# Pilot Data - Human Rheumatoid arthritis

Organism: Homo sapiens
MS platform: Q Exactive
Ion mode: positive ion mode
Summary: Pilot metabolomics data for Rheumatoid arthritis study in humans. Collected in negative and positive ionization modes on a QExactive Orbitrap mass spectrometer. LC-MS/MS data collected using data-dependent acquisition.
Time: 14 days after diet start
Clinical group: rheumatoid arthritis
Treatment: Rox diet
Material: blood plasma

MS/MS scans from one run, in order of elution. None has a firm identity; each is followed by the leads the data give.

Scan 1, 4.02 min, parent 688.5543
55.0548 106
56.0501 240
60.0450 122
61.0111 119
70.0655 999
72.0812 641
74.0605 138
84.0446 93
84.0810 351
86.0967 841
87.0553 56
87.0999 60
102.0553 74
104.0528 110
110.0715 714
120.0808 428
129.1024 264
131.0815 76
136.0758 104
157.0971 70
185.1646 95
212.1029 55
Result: Small ions: 157.0971 C7H13N2O2+, 136.0758 C8H10NO+, 131.0815 C5H11N2O2+, 129.1024 C6H13N2O+, 120.0808 C8H10N+, 110.0715 C5H8N3+, 102.0553 C4H8NO2+, 87.0553 C3H7N2O+, 86.0967 C5H12N+, 84.0810 C5H10N+, 84.0446 C4H6NO+, 74.0605 C3H8NO+, 72.0812 C4H10N+, 70.0655 C4H8N+, 60.0450 C2H6NO+, 56.0501 C3H6N+, 55.0548 C4H7+. Commonly read as 120.0808 (phenylalanine immonium), 110.0715 (histidine immonium), 86.0967 (leucine or isoleucine immonium), though other structures fit.

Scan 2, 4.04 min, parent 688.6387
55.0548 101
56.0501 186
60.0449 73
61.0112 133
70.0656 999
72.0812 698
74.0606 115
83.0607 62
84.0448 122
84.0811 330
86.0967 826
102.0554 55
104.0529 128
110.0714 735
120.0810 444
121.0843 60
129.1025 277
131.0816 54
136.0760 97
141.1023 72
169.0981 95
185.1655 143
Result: Small ions: 141.1023 C7H13N2O+, 136.0760 C8H10NO+, 131.0816 C5H11N2O2+, 129.1025 C6H13N2O+, 120.0810 C8H10N+, 110.0714 C5H8N3+, 102.0554 C4H8NO2+, 86.0967 C5H12N+, 84.0811 C5H10N+, 84.0448 C4H6NO+, 83.0607 C4H7N2+, 74.0606 C3H8NO+, 72.0812 C4H10N+, 70.0656 C4H8N+, 60.0449 C2H6NO+, 56.0501 C3H6N+, 55.0548 C4H7+. Commonly read as 120.0810 (phenylalanine immonium), 110.0714 (histidine immonium), 86.0967 (leucine or isoleucine immonium), though other structures fit.

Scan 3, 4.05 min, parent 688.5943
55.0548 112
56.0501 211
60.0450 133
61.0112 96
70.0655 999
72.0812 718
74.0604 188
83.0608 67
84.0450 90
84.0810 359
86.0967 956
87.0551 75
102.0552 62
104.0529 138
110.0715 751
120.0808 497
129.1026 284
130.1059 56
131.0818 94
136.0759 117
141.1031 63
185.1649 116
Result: Small ions: 141.1031 C7H13N2O+, 136.0759 C8H10NO+, 131.0818 C5H11N2O2+, 129.1026 C6H13N2O+, 120.0808 C8H10N+, 110.0715 C5H8N3+, 102.0552 C4H8NO2+, 87.0551 C3H7N2O+, 86.0967 C5H12N+, 84.0810 C5H10N+, 84.0450 C4H6NO+, 83.0608 C4H7N2+, 74.0604 C3H8NO+, 72.0812 C4H10N+, 70.0655 C4H8N+, 60.0450 C2H6NO+, 56.0501 C3H6N+, 55.0548 C4H7+. Commonly read as 120.0808 (phenylalanine immonium), 110.0715 (histidine immonium), 86.0967 (leucine or isoleucine immonium), though other structures fit.

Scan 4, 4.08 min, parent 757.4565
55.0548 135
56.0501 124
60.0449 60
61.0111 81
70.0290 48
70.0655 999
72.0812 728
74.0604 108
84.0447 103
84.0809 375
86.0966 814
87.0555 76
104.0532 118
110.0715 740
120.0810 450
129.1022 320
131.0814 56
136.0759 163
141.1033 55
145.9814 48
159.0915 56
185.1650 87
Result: Small ions: 159.0915 C10H11N2+, 136.0759 C8H10NO+, 131.0814 C5H11N2O2+, 129.1022 C6H13N2O+, 120.0810 C8H10N+, 110.0715 C5H8N3+, 87.0555 C3H7N2O+, 86.0966 C5H12N+, 84.0809 C5H10N+, 84.0447 C4H6NO+, 74.0604 C3H8NO+, 72.0812 C4H10N+, 70.0655 C4H8N+, 60.0449 C2H6NO+, 56.0501 C3H6N+, 55.0548 C4H7+. Commonly read as 136.0759 (tyrosine immonium), 120.0810 (phenylalanine immonium), 110.0715 (histidine immonium), though other structures fit.

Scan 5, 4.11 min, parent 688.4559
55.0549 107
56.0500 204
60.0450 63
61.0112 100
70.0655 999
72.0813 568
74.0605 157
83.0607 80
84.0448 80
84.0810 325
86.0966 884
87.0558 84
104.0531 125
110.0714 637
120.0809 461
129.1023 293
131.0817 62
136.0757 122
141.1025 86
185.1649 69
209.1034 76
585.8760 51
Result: Small ions: 141.1025 C7H13N2O+, 136.0757 C8H10NO+, 131.0817 C5H11N2O2+, 129.1023 C6H13N2O+, 120.0809 C8H10N+, 110.0714 C5H8N3+, 87.0558 C3H7N2O+, 86.0966 C5H12N+, 84.0810 C5H10N+, 84.0448 C4H6NO+, 83.0607 C4H7N2+, 74.0605 C3H8NO+, 72.0813 C4H10N+, 70.0655 C4H8N+, 60.0450 C2H6NO+, 56.0500 C3H6N+, 55.0549 C4H7+. Commonly read as 120.0809 (phenylalanine immonium), 110.0714 (histidine immonium), 86.0966 (leucine or isoleucine immonium), though other structures fit. Tentative formulas, best first: C35H66N3O8S+, score 0.33.

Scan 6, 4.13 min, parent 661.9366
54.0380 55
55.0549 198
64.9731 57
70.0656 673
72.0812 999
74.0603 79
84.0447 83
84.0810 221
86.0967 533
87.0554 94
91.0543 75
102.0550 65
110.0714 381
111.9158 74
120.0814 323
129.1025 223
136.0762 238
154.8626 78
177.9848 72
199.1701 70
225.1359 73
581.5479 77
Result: Small ions: 136.0762 C8H10NO+, 129.1025 C6H13N2O+, 120.0814 C8H10N+, 110.0714 C5H8N3+, 102.0550 C4H8NO2+, 91.0543 C7H7+, 87.0554 C3H7N2O+, 86.0967 C5H12N+, 84.0810 C5H10N+, 84.0447 C4H6NO+, 74.0603 C3H8NO+, 72.0812 C4H10N+, 70.0656 C4H8N+, 55.0549 C4H7+. Commonly read as 136.0762 (tyrosine immonium), 120.0814 (phenylalanine immonium), 110.0714 (histidine immonium), though other structures fit.

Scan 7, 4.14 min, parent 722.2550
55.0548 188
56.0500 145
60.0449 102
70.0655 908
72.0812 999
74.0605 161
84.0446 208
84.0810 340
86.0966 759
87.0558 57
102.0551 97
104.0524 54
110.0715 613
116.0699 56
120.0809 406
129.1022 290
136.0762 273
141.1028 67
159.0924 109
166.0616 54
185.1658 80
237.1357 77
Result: Small ions: 159.0924 C10H11N2+, 141.1028 C7H13N2O+, 136.0762 C8H10NO+, 129.1022 C6H13N2O+, 120.0809 C8H10N+, 110.0715 C5H8N3+, 102.0551 C4H8NO2+, 87.0558 C3H7N2O+, 86.0966 C5H12N+, 84.0810 C5H10N+, 84.0446 C4H6NO+, 74.0605 C3H8NO+, 72.0812 C4H10N+, 70.0655 C4H8N+, 60.0449 C2H6NO+, 56.0500 C3H6N+, 55.0548 C4H7+. Commonly read as 136.0762 (tyrosine immonium), 120.0809 (phenylalanine immonium), 110.0715 (histidine immonium), though other structures fit.

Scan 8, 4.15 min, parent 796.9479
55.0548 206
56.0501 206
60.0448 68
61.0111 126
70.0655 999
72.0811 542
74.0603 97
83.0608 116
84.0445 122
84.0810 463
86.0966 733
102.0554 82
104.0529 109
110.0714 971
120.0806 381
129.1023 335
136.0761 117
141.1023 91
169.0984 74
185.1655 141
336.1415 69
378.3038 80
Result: Small ions: 141.1023 C7H13N2O+, 136.0761 C8H10NO+, 129.1023 C6H13N2O+, 120.0806 C8H10N+, 110.0714 C5H8N3+, 102.0554 C4H8NO2+, 86.0966 C5H12N+, 84.0810 C5H10N+, 84.0445 C4H6NO+, 83.0608 C4H7N2+, 74.0603 C3H8NO+, 72.0811 C4H10N+, 70.0655 C4H8N+, 60.0448 C2H6NO+, 56.0501 C3H6N+, 55.0548 C4H7+. Commonly read as 120.0806 (phenylalanine immonium), 110.0714 (histidine immonium), 86.0966 (leucine or isoleucine immonium), though other structures fit.

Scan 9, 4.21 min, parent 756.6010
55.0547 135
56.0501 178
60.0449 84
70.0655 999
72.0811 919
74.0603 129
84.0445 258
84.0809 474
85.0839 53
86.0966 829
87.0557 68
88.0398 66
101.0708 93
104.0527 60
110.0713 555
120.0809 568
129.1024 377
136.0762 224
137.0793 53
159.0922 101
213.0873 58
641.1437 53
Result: Small ions: 159.0922 C10H11N2+, 136.0762 C8H10NO+, 129.1024 C6H13N2O+, 120.0809 C8H10N+, 110.0713 C5H8N3+, 101.0708 C4H9N2O+, 88.0398 C3H6NO2+, 87.0557 C3H7N2O+, 86.0966 C5H12N+, 84.0809 C5H10N+, 84.0445 C4H6NO+, 74.0603 C3H8NO+, 72.0811 C4H10N+, 70.0655 C4H8N+, 60.0449 C2H6NO+, 56.0501 C3H6N+, 55.0547 C4H7+. Commonly read as 136.0762 (tyrosine immonium), 120.0809 (phenylalanine immonium), 110.0713 (histidine immonium), though other structures fit.

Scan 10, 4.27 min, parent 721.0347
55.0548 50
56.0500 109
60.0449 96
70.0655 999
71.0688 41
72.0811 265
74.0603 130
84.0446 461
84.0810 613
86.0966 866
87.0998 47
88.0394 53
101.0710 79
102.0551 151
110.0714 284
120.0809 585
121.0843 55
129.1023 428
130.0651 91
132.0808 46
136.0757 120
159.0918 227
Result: Small ions: 159.0918 C10H11N2+, 136.0757 C8H10NO+, 130.0651 C9H8N+, 129.1023 C6H13N2O+, 120.0809 C8H10N+, 110.0714 C5H8N3+, 102.0551 C4H8NO2+, 101.0710 C4H9N2O+, 88.0394 C3H6NO2+, 86.0966 C5H12N+, 84.0810 C5H10N+, 84.0446 C4H6NO+, 74.0603 C3H8NO+, 72.0811 C4H10N+, 70.0655 C4H8N+, 60.0449 C2H6NO+, 56.0500 C3H6N+. Commonly read as 159.0918 (tryptophan immonium), 120.0809 (phenylalanine immonium), 110.0714 (histidine immonium), though other structures fit.

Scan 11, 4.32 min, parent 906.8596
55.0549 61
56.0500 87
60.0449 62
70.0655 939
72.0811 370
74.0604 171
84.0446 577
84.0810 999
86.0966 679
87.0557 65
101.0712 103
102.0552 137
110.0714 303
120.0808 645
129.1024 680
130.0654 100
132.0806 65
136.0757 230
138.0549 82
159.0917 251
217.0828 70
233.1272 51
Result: Small ions: 159.0917 C10H11N2+, 138.0549 C7H8NO2+, 136.0757 C8H10NO+, 132.0806 C9H10N+, 130.0654 C9H8N+, 129.1024 C6H13N2O+, 120.0808 C8H10N+, 110.0714 C5H8N3+, 102.0552 C4H8NO2+, 101.0712 C4H9N2O+, 87.0557 C3H7N2O+, 86.0966 C5H12N+, 84.0810 C5H10N+, 84.0446 C4H6NO+, 74.0604 C3H8NO+, 72.0811 C4H10N+, 70.0655 C4H8N+, 60.0449 C2H6NO+, 56.0500 C3H6N+, 55.0549 C4H7+. Commonly read as 159.0917 (tryptophan immonium), 136.0757 (tyrosine immonium), 120.0808 (phenylalanine immonium), though other structures fit.

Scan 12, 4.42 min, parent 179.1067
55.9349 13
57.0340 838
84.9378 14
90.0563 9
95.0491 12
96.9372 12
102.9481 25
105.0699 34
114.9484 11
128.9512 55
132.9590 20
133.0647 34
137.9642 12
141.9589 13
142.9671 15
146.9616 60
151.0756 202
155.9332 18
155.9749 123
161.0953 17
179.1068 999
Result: C11H15O2+; most likely C11H14O2 as [M+H]+. No structure assigned. This scan alone may not settle the call. (p = 0.81).
Peak formulas, by exact mass: 179.1068: precursor; 151.0756: C9H11O2+; 133.0647: C9H9O+; 105.0699: C8H9+; 57.0340: C3H5O+

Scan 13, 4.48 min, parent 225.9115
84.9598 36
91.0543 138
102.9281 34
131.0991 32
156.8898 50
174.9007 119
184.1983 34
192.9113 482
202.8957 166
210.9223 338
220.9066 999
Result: Likely inorganic or metal-containing ion. (p = 0.80)

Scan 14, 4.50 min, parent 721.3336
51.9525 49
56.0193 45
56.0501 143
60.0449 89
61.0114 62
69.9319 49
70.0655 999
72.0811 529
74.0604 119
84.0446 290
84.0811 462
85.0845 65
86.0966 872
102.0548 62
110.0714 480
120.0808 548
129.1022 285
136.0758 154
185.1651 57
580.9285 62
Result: Small ions: 136.0758 C8H10NO+, 129.1022 C6H13N2O+, 120.0808 C8H10N+, 110.0714 C5H8N3+, 102.0548 C4H8NO2+, 86.0966 C5H12N+, 84.0811 C5H10N+, 84.0446 C4H6NO+, 74.0604 C3H8NO+, 72.0811 C4H10N+, 70.0655 C4H8N+, 60.0449 C2H6NO+, 56.0501 C3H6N+. Commonly read as 136.0758 (tyrosine immonium), 120.0808 (phenylalanine immonium), 110.0714 (histidine immonium), though other structures fit.

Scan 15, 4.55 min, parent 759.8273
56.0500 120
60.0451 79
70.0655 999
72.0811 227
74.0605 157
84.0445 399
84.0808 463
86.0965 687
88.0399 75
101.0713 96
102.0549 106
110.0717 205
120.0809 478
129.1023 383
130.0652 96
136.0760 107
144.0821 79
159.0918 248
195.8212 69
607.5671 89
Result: Small ions: 159.0918 C10H11N2+, 136.0760 C8H10NO+, 130.0652 C9H8N+, 129.1023 C6H13N2O+, 120.0809 C8H10N+, 110.0717 C5H8N3+, 102.0549 C4H8NO2+, 101.0713 C4H9N2O+, 88.0399 C3H6NO2+, 86.0965 C5H12N+, 84.0808 C5H10N+, 84.0445 C4H6NO+, 74.0605 C3H8NO+, 72.0811 C4H10N+, 70.0655 C4H8N+, 56.0500 C3H6N+. Commonly read as 159.0918 (tryptophan immonium), 120.0809 (phenylalanine immonium), 110.0717 (histidine immonium), though other structures fit.

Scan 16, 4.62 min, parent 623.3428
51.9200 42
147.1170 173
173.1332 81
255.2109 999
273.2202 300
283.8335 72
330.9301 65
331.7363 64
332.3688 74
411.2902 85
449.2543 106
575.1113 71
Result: C33H51O11+; most likely C33H50O11 as [M+H]+. No structure assigned. Likely class: Steroids and steroid derivatives. (p = 0.82).
Peak formulas, by exact mass: 449.2543: C25H37O7+; 411.2902: C27H39O3+; 255.2109: C19H27+; 173.1332: C13H17+; 147.1170: C11H15+

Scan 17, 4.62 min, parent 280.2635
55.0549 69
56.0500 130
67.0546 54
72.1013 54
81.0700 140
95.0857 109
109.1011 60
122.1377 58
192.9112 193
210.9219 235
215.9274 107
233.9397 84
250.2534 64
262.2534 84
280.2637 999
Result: Composition C18H34NO+; not identified further.

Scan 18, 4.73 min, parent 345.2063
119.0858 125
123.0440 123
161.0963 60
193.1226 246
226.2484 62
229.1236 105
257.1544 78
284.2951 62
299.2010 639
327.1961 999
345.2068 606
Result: [M+H]+ of C21H28O4; best candidate, uncertain: 11-Nor-9-carboxy-.DELTA.9-THC, CCCCCc1cc(O)c2c(c1)OC(C)(C)C1CCC(C(=O)O)=CC21. Likely class: Benzopyrans. (p = 0.62).
Candidates for C21H28O4 [M+H]+, with the chance of each: 11-Nor-9-carboxy-.DELTA.9-THC, CCCCCc1cc(O)c2c(c1)OC(C)(C)C1CCC(C(=O)O)=CC21 (62%); C=C(C)C1CCC(C(=O)O)=CC1c1c(O)cc(CCCCC)cc1O (8%); other (30%)
Peak formulas, by exact mass: 345.2068: precursor; 327.1961: C21H27O3+; 299.2010: C20H27O2+; 257.1544: C17H21O2+; 229.1236: C15H17O2+; 193.1226: C12H17O2+; 161.0963: C11H13O+; 123.0440: C7H7O2+; 119.0858: C9H11+

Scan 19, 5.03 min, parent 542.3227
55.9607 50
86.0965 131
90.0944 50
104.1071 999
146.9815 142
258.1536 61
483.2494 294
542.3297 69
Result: C26H50NNaO7P+; most likely C26H50NO7P as [M+Na]+. No structure assigned. (p = 0.95).
Peak formulas, by exact mass: 483.2494: C23H41NaO7P+; 146.9815: C2H5NaO4P+; 104.1071: C5H14NO+; 86.0965: C5H12N+

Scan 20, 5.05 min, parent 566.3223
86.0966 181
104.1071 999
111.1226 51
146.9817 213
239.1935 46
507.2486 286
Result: Tentatively the lipid LPC 20:4 (C28H50NO7P, [M+Na]+). (p = 0.54).
Peak formulas, by exact mass: 507.2486: C25H41NaO7P+; 146.9817: C2H5NaO4P+; 104.1071: C5H14NO+; 86.0966: C5H12N+

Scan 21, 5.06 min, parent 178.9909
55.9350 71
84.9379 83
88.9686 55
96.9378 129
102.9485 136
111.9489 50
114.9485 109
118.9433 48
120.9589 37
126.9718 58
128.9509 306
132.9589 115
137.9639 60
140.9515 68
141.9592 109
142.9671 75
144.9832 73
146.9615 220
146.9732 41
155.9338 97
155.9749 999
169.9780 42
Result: Likely inorganic or metal-containing ion. (p = 0.80)

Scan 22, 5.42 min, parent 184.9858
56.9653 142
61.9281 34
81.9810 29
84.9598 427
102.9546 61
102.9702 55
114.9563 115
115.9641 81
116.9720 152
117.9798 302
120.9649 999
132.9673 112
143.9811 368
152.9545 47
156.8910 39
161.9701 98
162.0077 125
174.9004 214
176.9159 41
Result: Likely inorganic or metal-containing ion. This scan alone may not settle the call. (p = 0.78)
